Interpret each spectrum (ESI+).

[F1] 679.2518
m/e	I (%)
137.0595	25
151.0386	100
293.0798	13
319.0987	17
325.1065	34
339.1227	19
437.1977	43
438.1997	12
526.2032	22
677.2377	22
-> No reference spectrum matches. No confident formula. Small ions: 151.0386 C8H7O3+, 137.0595 C8H9O2+. RT = 4.1 min

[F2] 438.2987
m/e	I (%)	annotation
155.0115	5
266.2848	100	C18H36N+
267.2876	23
268.2898	5
284.2946	25	C18H38NO+
364.2657	7
420.2848	4
421.2909	4
438.2974	5	C21H45NO6P+ precursor
-> Probably LPE O-16:1, C21H44NO6P, as [M+H]+. A better scan would help confirm this. RT = 5.0 min

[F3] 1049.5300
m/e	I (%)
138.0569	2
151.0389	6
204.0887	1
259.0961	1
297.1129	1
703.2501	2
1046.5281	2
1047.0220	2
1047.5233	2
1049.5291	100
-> The ion is C52H82NaO20+. Another ion of the same compound would help confirm this. RT = 3.7 min

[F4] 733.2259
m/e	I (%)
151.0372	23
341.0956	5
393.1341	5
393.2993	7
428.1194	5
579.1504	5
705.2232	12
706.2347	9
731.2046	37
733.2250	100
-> Tentative composition C40H38NaO12+. Another ion of the same compound would help confirm this. RT = 3.5 min

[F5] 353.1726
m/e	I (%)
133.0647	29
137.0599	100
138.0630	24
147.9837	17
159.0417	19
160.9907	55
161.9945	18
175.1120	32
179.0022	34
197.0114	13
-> [M+Na]+ of C20H26O4; a weak lead is dihydroguaiaretic acid, COc1cc(CC(C)C(C)Cc2ccc(O)c(OC)c2)ccc1O or something close to it. RT = 4.3 min

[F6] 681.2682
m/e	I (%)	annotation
137.0596	28	C8H9O2+
151.0393	100	C8H7O3+
152.0425	11
153.0561	5
193.0854	5	C11H13O3+
259.0974	7
297.1106	8
405.1713	6
529.2252	5
663.2563	4
-> [M+H]+ of C40H40O10; best candidate, uncertain: Ramonanin B, (rel)-, C=C1C(c2ccc(O)c(OC)c2)OC(c2ccc(O)c(OC)c2)C12CCC1=C(C2)C(c2ccc(O)c(OC)c2)OC1c1ccc(O)c(OC)c1. RT = 3.8 min.
Chance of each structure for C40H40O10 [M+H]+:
  Ramonanin B, (rel)-, C=C1C(c2ccc(O)c(OC)c2)OC(c2ccc(O)c(OC)c2)C12CCC1=C(C2)C(c2ccc(O)c(OC)c2)OC1c1ccc(O)c(OC)c1, p=0.68
  other, p=0.32

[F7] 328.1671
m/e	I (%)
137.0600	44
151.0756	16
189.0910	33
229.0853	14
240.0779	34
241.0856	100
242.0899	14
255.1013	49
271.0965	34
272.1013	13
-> Probably not a sample metabolite as such: calcium adduct ion, CaC14H28N2O4+. RT = 4.2 min

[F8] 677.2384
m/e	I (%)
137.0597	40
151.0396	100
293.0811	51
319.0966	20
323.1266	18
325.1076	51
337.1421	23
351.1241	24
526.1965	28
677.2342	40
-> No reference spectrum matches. No confident formula. Small ions: 137.0597 C8H9O2+. RT = 4.1 min

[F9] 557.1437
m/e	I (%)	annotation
137.0582	6
151.0392	100	C8H7O3+
152.0419	9
281.0433	36	C16H9O5+
282.0471	5
283.0589	10
433.0911	22	C24H17O8+
434.0945	4
555.1646	4
557.1404	6	C31H25O10+ precursor
-> Likely formula C31H24O10 ([M+H]+, ion C31H25O10+). RT = 3.5 min

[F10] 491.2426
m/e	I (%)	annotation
103.0548	5	C8H7+
137.0590	100	C8H9O2+
138.0620	11
165.0899	9
175.0740	14
189.0911	19	C12H13O2+
191.1050	7
205.1219	7	C13H17O2+
239.1097	6
299.1280	13	C18H19O4+
-> Tentative composition C30H35O6+. RT = 5.2 min

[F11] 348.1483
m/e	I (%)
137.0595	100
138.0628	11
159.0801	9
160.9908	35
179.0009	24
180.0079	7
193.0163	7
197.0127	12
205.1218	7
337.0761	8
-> Probably not a sample metabolite as such: calcium adduct ion, CaC17H26NO4+. RT = 4.2 min

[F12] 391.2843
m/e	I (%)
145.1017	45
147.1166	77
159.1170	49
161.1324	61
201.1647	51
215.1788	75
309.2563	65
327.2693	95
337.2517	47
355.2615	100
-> The ion is C24H39O4+. RT = 3.8 min

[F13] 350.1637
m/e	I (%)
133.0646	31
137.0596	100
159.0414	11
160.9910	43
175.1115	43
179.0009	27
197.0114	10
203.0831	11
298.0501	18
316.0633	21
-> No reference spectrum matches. No confident formula. Small ions: 137.0596 C8H9O2+. RT = 4.4 min

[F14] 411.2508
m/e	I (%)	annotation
107.0859	8	C8H11+
119.0853	86	C9H11+
120.0877	5
133.0655	6	C9H9O+
135.0802	15	C9H11O+
136.0836	3
137.0600	7	C8H9O2+
147.9848	3
282.0893	3
411.2510	100	C24H36NaO4+ precursor
-> Tentative composition C24H36NaO4+. A better scan would help confirm this. RT = 4.1 min

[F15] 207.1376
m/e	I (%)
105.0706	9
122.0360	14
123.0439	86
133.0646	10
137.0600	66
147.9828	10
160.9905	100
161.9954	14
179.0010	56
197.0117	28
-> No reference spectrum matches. No confident formula. Small ions: 137.0600 C8H9O2+, 123.0439 C7H7O2+. RT = 4.4 min

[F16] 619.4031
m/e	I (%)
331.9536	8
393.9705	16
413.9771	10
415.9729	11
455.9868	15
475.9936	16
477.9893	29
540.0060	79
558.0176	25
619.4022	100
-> Tentative composition C30H60NaO11+. Much of the strong signal is not assigned to this ion. RT = 5.3 min

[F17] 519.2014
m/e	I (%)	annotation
137.0605	6	C8H9O2+
151.0394	24	C8H7O3+
173.0610	7
187.0738	6
205.0859	14	C12H13O3+
233.0807	100	C13H13O4+
234.0823	13
349.1439	5	C22H21O4+
473.1979	21
474.1993	6
-> Tentative composition C30H31O8+. RT = 3.7 min

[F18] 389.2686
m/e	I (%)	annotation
145.1018	39	C11H13+
147.1168	97	C11H15+
159.1173	20	C12H15+
199.1484	34	C15H19+
213.1630	28	C16H21+
307.2429	28
325.2533	100	C23H33O+ (loss of CH2O2 + H2O)
326.2556	20
335.2362	23	C24H31O+ (loss of 3 H2O)
353.2476	26	C24H33O2+ (loss of 2 H2O)
-> [M+H]+ of C24H36O4; best candidate, uncertain: 3,12-Diketocholanic acid, CC(CCC(=O)O)C1CCC2C3CCC4CC(=O)CCC4(C)C3CC(=O)C12C. Class: Steroids and steroid derivatives. RT = 4.0 min.
Chance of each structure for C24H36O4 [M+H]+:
  3,12-Diketocholanic acid, CC(CCC(=O)O)C1CCC2C3CCC4CC(=O)CCC4(C)C3CC(=O)C12C, p=0.69
  7,12-Dioxo-5beta-cholan-24-oic acid, CC(CCC(=O)O)C1CCC2C3C(=O)CC4CCCCC4(C)C3CC(=O)C12C, p=0.03
  other, p=0.28

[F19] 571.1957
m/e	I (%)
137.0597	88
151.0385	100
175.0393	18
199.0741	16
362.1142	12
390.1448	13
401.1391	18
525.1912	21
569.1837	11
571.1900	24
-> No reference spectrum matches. No confident formula. Small ions: 151.0385 C8H7O3+, 137.0597 C8H9O2+. RT = 3.8 min

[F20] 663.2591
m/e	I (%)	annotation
137.0596	100	C8H9O2+
151.0390	69	C8H7O3+
191.0699	18	C11H11O3+
297.1126	64	C18H17O4+
298.1149	14
303.1009	11	C20H15O3+
321.1120	17	C20H17O4+
323.1268	12	C20H19O4+
335.1277	17	C21H19O4+
483.1786	11	C30H27O6+
-> Tentative composition C40H39O9+. RT = 3.6 min

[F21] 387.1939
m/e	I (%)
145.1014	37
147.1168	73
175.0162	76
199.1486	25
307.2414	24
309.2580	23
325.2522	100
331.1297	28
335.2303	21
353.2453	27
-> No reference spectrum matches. No confident formula. Small ions: 147.1168 C11H15+, 145.1014 C11H13+. RT = 4.0 min

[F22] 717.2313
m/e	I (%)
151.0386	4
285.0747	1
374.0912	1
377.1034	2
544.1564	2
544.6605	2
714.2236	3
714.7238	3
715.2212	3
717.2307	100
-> The ion is C40H38NaO11+. Another ion of the same compound would help confirm this. RT = 3.5 min

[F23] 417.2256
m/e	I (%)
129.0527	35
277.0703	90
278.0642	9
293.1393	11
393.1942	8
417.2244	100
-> The ion is C22H34NaO6+. A better scan would help confirm this. RT = 5.5 min

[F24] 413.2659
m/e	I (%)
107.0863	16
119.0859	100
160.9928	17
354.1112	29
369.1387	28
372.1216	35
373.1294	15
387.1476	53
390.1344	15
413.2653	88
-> The ion is C24H38NaO4+. A better scan would help confirm this. RT = 4.3 min

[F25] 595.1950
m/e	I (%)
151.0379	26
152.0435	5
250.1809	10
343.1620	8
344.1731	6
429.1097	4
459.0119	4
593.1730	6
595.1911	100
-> Tentative composition C33H32NaO9+. Another ion of the same compound would help confirm this. RT = 3.4 min

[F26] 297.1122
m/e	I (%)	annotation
205.0643	65	C15H9O+ (loss of C3H8O3)
222.0661	55
233.0589	28	C16H9O2+ (loss of C2H8O2)
237.0915	66	C16H13O2+ (loss of C2H4O2)
239.0690	32
250.0638	27
265.0847	67
267.0669	29
282.0884	76	C17H14O4+•
297.1122	100	C18H17O4+ precursor
-> Likely formula C18H16O4 ([M+H]+, ion C18H17O4+). RT = 3.6 min.
Chance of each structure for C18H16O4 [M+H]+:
  5-(4-hydroxy-3-methoxyphenyl)-3-methoxynaphthalen-2-ol, COc1cc(-c2cccc3cc(O)c(OC)cc23)ccc1O, p=0.37
  Dehydroxymethylailanthoidol, C=Cc1cc(OC)c2oc(-c3ccc(O)c(OC)c3)cc2c1, p=0.11
  8-(4-hydroxy-3-methoxyphenyl)-3-methoxynaphthalen-2-ol, COc1cc(-c2cccc3cc(OC)c(O)cc23)ccc1O, p=0.09
  COc1ccc(C=Cc2cc(OC)c3ccoc3c2)cc1O, p=0.05
  COc1ccc(C=Cc2cc(OC)c3occc3c2)cc1O, p=0.05
  other, p=0.33

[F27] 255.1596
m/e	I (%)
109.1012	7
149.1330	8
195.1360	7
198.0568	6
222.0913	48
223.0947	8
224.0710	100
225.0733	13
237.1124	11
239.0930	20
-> The ion is C14H23O4+. A better scan would help confirm this. Much of the strong signal is not assigned to this ion. RT = 3.5 min

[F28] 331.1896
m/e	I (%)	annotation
105.0690	4
122.0361	6
133.0644	16	C9H9O+
137.0594	100	C8H9O2+ (piece *Cc1ccc(O)c(OC)c1)
138.0624	10
147.1166	4	C11H15+
157.1003	3
175.1119	15	C12H15O+
-> Likely dihydroguaiaretic acid, COc1cc(CC(C)C(C)Cc2ccc(O)c(OC)c2)ccc1O (C20H26O4, [M+H]+). Class: Dibenzylbutane lignans. RT = 4.4 min.
Chance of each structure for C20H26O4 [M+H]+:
  dihydroguaiaretic acid, COc1cc(CC(C)C(C)Cc2ccc(O)c(OC)c2)ccc1O, p=0.73
  other, p=0.27

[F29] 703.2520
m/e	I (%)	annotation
137.0602	8	C8H9O2+
151.0383	22	C8H7O3+
152.0427	4
153.0531	3	C6H10NaO3+
191.0714	3
259.0994	5
538.1722	2
595.1684	2
644.0087	5
703.2512	100	C40H40NaO10+ precursor
-> Tentative composition C40H40NaO10+. A better scan would help confirm this. RT = 3.8 min.
Chance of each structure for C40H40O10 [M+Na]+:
  Ramonanin B, (rel)-, C=C1C(c2ccc(O)c(OC)c2)OC(c2ccc(O)c(OC)c2)C12CCC1=C(C2)C(c2ccc(O)c(OC)c2)OC1c1ccc(O)c(OC)c1, p=0.27
  C=C1C(c2ccc(O)c(OC)c2)OC(c2ccc(O)c(OC)c2)C12CCC1=C(C2)C(c2ccc(O)c(CO)c2)OC1c1ccc(O)c(CO)c1, p=0.03
  other, p=0.70

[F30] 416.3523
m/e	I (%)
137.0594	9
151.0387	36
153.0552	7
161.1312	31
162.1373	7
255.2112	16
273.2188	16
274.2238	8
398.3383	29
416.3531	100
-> The ion is C27H46NO2+. RT = 3.5 min
